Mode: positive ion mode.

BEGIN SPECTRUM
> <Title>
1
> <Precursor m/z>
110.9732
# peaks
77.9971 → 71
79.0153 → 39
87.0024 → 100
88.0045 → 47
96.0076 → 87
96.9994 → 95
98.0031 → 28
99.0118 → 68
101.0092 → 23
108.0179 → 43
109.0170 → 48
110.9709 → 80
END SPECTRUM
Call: Formula: undetermined. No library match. It comes off at 3.1 min.

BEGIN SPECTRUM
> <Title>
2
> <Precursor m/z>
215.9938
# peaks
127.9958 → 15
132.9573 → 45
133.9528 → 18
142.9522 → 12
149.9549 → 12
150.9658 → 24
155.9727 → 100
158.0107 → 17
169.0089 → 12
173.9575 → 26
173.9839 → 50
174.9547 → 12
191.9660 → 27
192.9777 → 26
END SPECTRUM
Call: Likely inorganic or metal-containing ion. This scan alone may not settle the call. Estimated probability 0.76. It comes off at 3.1 min.

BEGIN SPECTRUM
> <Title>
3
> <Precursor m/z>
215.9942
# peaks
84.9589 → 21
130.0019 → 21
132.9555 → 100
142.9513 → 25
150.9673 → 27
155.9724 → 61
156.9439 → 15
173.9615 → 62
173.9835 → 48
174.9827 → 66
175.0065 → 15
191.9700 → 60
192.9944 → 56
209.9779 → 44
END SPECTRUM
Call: Likely inorganic or metal-containing ion. This scan alone may not settle the call. Estimated probability 0.77. It comes off at 3.2 min.

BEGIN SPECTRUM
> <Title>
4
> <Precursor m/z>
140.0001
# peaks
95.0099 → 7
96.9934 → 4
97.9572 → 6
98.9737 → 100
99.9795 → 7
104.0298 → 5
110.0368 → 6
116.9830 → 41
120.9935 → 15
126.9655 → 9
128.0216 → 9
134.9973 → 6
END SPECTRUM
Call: Likely inorganic or metal-containing ion. Estimated probability 0.80. It comes off at 3.2 min.

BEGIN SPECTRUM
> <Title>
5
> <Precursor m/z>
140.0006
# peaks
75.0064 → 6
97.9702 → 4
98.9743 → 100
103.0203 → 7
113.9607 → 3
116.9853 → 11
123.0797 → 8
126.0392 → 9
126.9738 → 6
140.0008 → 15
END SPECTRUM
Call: Likely inorganic or metal-containing ion. Estimated probability 0.80. It comes off at 3.2 min.

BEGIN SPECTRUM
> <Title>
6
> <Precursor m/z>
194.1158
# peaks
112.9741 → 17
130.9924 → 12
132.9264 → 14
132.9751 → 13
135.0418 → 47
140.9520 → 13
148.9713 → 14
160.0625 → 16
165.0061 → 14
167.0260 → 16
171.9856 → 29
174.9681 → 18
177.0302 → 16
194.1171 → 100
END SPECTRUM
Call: Best ion formula, uncertain: C11H16NO2+. This scan alone may not settle the call. Much of the strong signal is not assigned to this ion. It comes off at 3.2 min.

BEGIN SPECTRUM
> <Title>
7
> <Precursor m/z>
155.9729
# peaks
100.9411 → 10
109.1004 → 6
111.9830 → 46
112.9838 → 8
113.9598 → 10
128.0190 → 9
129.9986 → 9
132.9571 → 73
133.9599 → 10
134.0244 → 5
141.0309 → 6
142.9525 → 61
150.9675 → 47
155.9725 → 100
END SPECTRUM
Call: Likely inorganic or metal-containing ion. Estimated probability 0.80. It comes off at 3.2 min.

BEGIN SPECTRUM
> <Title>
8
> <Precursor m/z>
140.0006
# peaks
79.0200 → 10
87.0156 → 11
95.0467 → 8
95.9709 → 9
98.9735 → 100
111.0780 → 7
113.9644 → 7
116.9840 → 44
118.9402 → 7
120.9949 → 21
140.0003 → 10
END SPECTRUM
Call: Likely inorganic or metal-containing ion. Estimated probability 0.80. It comes off at 3.2 min.

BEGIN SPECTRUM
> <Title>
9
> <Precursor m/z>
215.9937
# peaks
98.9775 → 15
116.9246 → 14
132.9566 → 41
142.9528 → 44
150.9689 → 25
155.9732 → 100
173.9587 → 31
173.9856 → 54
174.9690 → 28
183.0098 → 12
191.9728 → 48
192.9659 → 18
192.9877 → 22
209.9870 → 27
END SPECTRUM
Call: Likely inorganic or metal-containing ion. Estimated probability 0.80. It comes off at 3.2 min.

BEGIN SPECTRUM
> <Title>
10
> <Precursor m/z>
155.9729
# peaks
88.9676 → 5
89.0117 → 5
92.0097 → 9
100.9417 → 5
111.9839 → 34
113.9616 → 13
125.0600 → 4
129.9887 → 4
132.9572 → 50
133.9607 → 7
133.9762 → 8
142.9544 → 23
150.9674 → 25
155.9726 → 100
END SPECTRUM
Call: Likely inorganic or metal-containing ion. Estimated probability 0.80. It comes off at 3.2 min.

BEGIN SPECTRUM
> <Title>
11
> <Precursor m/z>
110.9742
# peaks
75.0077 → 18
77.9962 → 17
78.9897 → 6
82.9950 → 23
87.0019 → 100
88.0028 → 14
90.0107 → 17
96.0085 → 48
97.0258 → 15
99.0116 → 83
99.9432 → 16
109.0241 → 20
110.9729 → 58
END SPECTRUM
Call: Formula: undetermined. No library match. It comes off at 3.2 min.

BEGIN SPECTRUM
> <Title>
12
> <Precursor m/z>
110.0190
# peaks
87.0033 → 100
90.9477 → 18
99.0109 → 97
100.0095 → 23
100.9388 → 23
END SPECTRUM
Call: Likely magnesium adduct ion: MgC2H7O2Na+. This scan alone may not settle the call. Estimated probability 0.80. It comes off at 3.2 min.

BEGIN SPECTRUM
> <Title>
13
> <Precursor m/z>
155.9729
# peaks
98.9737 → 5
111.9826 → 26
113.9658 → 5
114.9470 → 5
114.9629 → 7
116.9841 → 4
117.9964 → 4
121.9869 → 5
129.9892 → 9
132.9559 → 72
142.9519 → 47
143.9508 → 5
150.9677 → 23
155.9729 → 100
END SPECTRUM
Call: Likely inorganic or metal-containing ion. Estimated probability 0.80. It comes off at 3.2 min.

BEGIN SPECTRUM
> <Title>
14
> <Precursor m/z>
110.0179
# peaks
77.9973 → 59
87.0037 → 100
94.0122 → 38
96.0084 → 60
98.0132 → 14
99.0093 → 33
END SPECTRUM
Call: Likely magnesium adduct ion: MgC2H7O2Na+. Estimated probability 0.81. It comes off at 3.3 min.

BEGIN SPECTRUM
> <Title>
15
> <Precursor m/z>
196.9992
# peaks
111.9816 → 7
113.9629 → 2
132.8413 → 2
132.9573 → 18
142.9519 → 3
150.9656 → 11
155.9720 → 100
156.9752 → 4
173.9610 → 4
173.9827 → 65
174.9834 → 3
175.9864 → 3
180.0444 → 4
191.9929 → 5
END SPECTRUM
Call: Likely inorganic or metal-containing ion. Estimated probability 0.80. It comes off at 3.3 min.

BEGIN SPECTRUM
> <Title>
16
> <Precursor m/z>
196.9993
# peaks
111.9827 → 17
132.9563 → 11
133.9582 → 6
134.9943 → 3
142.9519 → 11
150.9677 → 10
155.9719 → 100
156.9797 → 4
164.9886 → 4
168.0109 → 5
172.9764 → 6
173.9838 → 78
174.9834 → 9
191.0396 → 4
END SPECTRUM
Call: Likely inorganic or metal-containing ion. Estimated probability 0.80. It comes off at 3.4 min.

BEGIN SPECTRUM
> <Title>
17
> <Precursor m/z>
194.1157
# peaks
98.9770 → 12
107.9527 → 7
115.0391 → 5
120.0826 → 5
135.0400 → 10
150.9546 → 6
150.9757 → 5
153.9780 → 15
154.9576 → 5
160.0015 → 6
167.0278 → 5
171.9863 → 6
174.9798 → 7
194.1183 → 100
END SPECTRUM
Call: Best ion formula, uncertain: C11H16NO2+. This scan alone may not settle the call. It comes off at 3.6 min.

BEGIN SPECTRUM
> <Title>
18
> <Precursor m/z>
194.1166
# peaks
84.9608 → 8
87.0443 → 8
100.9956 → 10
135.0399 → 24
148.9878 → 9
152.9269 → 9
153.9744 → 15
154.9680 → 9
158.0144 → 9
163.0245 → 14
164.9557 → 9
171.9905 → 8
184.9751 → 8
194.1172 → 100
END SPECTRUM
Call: Best ion formula, uncertain: C11H16NO2+. This scan alone may not settle the call. It comes off at 3.6 min.

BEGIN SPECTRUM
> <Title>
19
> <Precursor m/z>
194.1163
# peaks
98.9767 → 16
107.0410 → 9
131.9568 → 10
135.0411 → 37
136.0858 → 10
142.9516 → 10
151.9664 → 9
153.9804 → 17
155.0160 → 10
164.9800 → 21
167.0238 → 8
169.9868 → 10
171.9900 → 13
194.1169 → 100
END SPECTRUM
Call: Best ion formula, uncertain: C11H16NO2+. This scan alone may not settle the call. Much of the strong signal is not assigned to this ion. It comes off at 3.6 min.

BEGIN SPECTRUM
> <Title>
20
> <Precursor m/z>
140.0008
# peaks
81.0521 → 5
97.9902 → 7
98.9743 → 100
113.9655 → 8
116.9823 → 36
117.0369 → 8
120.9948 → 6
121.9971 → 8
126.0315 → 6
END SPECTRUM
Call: Likely inorganic or metal-containing ion. Estimated probability 0.80. It comes off at 3.7 min.

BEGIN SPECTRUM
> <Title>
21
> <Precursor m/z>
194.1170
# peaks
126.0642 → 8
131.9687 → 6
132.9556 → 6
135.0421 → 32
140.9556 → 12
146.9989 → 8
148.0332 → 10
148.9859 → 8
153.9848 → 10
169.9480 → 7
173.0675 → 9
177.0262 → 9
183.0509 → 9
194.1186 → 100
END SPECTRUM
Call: Best ion formula, uncertain: C11H16NO2+. It comes off at 3.7 min.

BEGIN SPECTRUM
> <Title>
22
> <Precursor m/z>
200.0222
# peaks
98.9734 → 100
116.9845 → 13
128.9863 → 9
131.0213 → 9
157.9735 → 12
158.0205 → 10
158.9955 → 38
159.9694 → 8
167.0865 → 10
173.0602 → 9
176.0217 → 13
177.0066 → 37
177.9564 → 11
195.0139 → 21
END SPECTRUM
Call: Likely calcium adduct ion: CaC6H10NO4+. This scan alone may not settle the call. Estimated probability 0.94. It comes off at 3.7 min.

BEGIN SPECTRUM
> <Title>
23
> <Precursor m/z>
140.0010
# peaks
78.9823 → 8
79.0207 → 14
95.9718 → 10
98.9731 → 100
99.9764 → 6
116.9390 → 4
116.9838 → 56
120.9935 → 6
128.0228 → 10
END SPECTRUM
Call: Likely inorganic or metal-containing ion. Estimated probability 0.80. It comes off at 3.7 min.

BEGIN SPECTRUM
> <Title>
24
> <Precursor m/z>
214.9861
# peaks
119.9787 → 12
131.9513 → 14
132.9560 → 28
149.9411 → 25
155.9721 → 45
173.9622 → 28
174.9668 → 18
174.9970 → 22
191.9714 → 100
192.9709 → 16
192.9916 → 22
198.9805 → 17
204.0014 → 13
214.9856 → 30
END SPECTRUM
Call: Likely inorganic or metal-containing ion. This scan alone may not settle the call. Estimated probability 0.76. It comes off at 3.8 min.

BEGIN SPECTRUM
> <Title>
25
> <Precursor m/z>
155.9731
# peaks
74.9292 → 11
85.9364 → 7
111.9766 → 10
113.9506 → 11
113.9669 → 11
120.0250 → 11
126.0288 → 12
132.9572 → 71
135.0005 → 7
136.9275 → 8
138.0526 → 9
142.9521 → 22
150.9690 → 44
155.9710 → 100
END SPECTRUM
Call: Likely inorganic or metal-containing ion. This scan alone may not settle the call. Estimated probability 0.76. It comes off at 3.8 min.

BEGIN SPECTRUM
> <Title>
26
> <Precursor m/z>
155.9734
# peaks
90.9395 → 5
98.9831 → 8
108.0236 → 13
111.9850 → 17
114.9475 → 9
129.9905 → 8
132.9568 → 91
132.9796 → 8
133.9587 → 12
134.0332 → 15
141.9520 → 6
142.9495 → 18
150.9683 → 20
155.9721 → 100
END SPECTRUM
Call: Likely inorganic or metal-containing ion. Estimated probability 0.80. It comes off at 3.8 min.

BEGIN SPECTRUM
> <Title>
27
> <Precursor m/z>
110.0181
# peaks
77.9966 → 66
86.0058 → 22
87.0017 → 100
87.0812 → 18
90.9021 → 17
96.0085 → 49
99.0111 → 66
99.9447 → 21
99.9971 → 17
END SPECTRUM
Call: Likely magnesium adduct ion: MgC2H7O2Na+. Estimated probability 0.81. It comes off at 3.8 min.

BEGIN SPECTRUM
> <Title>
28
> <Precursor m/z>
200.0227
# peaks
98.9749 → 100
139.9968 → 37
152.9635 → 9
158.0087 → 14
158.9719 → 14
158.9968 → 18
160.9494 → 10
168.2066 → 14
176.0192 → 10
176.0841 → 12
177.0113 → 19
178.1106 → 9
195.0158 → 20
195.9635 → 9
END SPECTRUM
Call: Likely calcium adduct ion: CaC6H10NO4+. Estimated probability 0.96. It comes off at 3.8 min.

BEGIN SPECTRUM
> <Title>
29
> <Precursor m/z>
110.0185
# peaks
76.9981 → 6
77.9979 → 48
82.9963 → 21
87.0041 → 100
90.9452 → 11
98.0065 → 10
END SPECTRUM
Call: Likely magnesium adduct ion: MgC2H7O2Na+. This scan alone may not settle the call. Estimated probability 0.80. It comes off at 3.9 min.

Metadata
Acquired on: maXis
Run type: blank
Title: CalTech murine model autism study
